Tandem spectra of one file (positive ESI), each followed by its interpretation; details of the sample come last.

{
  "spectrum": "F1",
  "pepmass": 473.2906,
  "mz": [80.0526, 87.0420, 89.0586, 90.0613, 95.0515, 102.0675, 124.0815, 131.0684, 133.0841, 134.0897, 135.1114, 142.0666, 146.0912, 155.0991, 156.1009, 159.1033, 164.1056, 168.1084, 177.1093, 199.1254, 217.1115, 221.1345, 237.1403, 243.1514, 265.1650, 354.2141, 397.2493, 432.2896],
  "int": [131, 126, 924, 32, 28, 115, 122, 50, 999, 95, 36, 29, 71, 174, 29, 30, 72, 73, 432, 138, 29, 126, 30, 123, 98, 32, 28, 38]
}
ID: Fragments with one fitting formula: 146.0912 C5H12N3O2+, 89.0586 C4H9O2+. Commonly read as 89.0586 (polyethylene glycol unit), though other structures fit. Eluted at 3.4 min.

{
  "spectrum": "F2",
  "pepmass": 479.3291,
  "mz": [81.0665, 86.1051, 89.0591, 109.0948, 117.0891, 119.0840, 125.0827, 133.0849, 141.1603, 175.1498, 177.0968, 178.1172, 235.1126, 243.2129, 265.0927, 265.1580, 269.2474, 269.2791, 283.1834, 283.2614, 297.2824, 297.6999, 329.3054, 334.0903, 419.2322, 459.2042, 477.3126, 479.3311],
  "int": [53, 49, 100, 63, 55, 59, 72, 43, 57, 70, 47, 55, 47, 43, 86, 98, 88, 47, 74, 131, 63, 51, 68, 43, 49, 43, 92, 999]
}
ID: Fragments with one fitting formula: 89.0591 C4H9O2+. Commonly read as 89.0591 (polyethylene glycol unit), though other structures fit. Eluted at 7.3 min.

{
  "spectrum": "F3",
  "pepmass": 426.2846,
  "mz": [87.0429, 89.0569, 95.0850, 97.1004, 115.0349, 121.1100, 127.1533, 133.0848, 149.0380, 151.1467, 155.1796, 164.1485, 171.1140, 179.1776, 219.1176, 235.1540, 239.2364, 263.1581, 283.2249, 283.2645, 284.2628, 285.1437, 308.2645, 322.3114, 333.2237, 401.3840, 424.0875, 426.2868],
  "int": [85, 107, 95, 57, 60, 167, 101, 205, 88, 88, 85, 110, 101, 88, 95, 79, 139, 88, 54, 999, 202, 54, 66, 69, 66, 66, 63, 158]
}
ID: Fragments with one fitting formula: 155.1796 C11H23+, 97.1004 C7H13+, 95.0850 C7H11+, 87.0429 C4H7O2+. Eluted at 7.4 min.

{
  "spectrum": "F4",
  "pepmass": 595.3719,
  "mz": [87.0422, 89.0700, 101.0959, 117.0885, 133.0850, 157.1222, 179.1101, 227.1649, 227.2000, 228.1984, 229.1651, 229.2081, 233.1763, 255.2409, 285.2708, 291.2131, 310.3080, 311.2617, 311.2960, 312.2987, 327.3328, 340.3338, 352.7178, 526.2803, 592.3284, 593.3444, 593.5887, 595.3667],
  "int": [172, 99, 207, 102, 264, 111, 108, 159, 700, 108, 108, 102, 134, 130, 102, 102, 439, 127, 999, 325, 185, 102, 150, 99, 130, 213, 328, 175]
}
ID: Fragments with one fitting formula: 89.0700 C3H9N2O+. Eluted at 8.5 min.

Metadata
Instrument: maXis
Study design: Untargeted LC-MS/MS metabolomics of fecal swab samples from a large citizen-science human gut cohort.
This injection: run type: blank
Data set: AmericanGut3K dataset
Tags: Fecal
